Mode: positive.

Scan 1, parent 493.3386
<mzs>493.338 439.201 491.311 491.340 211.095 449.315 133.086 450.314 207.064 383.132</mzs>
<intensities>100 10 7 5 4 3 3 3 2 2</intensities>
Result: Tentative composition C29H46N2NaO3+. This ion alone may not settle the call. It comes off at 8.0 min.

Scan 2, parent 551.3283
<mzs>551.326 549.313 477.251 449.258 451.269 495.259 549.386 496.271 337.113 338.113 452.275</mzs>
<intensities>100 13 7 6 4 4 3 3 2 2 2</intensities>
<annotation>"C33H44FN2O4+ (precursor)" "" "C29H34FN2O3+ (C4H10O lost)" "" "" "" "" "" "" "" ""</annotation>
Result: C33H44FN2O4+; most likely C33H43FN2O4 as [M+H]+. No structure assigned. This scan alone may not settle the call. Confidence 0.71. It comes off at 8.4 min.
Chance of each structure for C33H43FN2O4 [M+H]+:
- Cc1nc2c(cc(C3CCC(C)(C)CC3)n2C)c(-c2cc(F)c3c(c2C)CCCO3)c1C(OC(C)(C)C)C(=O)O: 27%
- none of these: 73%

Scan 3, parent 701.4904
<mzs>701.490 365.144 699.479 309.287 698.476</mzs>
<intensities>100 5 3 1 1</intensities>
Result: Tentative composition C36H70NaO11+. This scan alone may not settle the call. It comes off at 8.5 min.

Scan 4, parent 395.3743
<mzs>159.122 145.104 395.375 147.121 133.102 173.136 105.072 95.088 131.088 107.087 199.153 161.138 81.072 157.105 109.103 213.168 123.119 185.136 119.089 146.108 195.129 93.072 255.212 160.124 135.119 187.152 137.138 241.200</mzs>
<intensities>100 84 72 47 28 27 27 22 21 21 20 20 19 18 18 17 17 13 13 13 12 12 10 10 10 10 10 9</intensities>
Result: Small ions: 123.119 C9H15+, 109.103 C8H13+, 107.087 C8H11+, 93.072 C7H9+. No confident formula. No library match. It comes off at 7.8 min.

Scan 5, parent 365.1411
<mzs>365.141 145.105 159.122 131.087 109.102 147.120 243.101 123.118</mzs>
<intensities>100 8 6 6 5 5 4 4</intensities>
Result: Tentative composition C20H22NaO5+. This scan alone may not settle the call. It comes off at 8.7 min.

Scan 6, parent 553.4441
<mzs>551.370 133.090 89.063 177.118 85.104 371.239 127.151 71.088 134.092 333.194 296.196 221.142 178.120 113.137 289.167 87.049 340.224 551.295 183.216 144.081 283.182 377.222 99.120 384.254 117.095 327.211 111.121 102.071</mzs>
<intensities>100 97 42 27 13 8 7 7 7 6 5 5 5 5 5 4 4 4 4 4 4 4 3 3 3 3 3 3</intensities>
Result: Tentative composition C28H61N2O8+. This ion alone may not settle the call. Much of the strong signal is not assigned to this ion. It comes off at 7.3 min.

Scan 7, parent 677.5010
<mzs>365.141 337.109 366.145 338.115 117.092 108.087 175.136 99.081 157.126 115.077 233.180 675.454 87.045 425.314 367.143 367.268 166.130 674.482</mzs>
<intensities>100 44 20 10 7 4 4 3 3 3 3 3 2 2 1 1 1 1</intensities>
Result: Tentative composition C37H70N2NaO7+. This scan alone may not settle the call. It comes off at 9.0 min.

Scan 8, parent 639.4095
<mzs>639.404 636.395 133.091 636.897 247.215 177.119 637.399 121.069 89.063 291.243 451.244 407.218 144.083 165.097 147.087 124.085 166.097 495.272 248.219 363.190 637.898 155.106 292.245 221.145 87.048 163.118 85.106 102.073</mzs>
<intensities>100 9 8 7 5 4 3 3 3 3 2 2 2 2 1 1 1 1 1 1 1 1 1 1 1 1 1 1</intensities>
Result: Tentative composition C33H60NaO10+. This scan alone may not settle the call. It comes off at 7.0 min.

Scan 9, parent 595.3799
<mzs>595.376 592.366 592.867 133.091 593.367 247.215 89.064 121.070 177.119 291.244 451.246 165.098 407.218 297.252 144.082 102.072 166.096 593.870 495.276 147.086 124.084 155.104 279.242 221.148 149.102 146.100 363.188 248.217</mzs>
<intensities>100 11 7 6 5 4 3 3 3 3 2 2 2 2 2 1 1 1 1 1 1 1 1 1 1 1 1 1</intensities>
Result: Tentative composition C31H56NaO9+. This scan alone may not settle the call. It comes off at 7.0 min.

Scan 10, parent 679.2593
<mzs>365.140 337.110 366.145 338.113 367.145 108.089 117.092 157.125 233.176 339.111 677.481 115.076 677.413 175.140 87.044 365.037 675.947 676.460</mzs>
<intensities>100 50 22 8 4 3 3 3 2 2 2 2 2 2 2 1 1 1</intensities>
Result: Candidate ion formulas, none certain: C33H43O15+ 0.40. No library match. It comes off at 9.0 min.

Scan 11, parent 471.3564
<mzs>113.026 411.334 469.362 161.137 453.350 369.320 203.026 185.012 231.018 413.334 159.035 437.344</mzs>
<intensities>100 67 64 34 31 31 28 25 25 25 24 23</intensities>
<annotation>"" "C27H43N2O+ (C2H4O2 lost)" "" "" "C29H45N2O2+ (H2O lost)" "C26H41O+" "" "" "" "" "" ""</annotation>
Result: Tentative composition C29H47N2O3+. This scan alone may not settle the call. Confidence 0.77. It comes off at 8.0 min.

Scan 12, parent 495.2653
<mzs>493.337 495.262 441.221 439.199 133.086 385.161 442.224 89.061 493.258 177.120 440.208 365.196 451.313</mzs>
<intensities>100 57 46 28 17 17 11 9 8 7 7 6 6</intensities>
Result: Ion formula C30H40O4P+; adduct and structure open. This scan alone may not settle the call. It comes off at 8.1 min.

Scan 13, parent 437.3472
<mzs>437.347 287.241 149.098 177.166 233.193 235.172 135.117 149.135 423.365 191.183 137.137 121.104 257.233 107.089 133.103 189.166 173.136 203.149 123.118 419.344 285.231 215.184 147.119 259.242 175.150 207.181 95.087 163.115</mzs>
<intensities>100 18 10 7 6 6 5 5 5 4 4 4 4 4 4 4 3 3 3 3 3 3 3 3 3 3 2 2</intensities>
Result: Ion formula C30H45O2+; adduct and structure open. This scan alone may not settle the call. It comes off at 8.9 min.

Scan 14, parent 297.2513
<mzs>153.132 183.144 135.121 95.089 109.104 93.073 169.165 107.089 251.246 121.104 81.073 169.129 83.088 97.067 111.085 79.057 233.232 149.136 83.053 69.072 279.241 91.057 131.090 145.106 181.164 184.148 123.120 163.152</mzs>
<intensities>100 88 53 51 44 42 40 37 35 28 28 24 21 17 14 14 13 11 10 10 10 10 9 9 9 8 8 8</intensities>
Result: Neutral losses: H2O to 279.241, CH2O2 to 251.246. No confident formula. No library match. It comes off at 7.1 min.

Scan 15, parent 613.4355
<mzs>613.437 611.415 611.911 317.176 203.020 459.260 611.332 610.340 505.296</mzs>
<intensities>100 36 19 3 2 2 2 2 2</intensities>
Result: Tentative composition C32H62NaO9+. This ion alone may not settle the call. It comes off at 8.5 min.

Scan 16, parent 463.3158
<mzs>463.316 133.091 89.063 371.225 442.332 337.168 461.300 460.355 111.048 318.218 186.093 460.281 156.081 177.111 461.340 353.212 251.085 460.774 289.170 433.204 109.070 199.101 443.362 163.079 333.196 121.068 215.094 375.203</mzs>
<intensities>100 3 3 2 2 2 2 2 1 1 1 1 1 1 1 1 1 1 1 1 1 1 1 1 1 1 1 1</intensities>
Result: Tentative composition C24H44N2NaO5+. This ion alone may not settle the call. It comes off at 7.2 min.

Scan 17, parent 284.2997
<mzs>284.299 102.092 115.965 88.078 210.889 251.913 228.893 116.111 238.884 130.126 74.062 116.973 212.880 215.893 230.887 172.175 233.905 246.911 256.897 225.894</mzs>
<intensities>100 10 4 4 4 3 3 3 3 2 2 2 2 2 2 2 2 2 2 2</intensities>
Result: Reads as inorganic or metal-containing ion. This scan alone may not settle the call. Confidence 0.75. It comes off at 8.5 min.

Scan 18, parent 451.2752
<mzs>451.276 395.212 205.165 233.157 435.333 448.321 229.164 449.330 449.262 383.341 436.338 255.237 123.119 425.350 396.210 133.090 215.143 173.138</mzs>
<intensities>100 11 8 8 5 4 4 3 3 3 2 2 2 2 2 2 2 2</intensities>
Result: Neutral losses: C4H8 to 395.212. Small ions: 123.119 C9H15+. No confident formula. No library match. It comes off at 7.8 min.

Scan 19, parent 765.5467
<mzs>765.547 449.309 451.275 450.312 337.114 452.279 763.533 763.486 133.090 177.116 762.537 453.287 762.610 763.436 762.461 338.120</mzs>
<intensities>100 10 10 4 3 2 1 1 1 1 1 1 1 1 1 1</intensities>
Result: Tentative composition C42H79NaO8P+. This ion alone may not settle the call. It comes off at 8.0 min.

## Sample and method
Organism or sample type: Homo sapiens
Instrument: maXis
Preparation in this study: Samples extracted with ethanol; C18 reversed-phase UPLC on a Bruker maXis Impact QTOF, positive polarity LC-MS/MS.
Method: C18 RP-UPLC maXis Impact positive mode
Material: skin swab
Clinical group: healthy late preterm infant
Tags: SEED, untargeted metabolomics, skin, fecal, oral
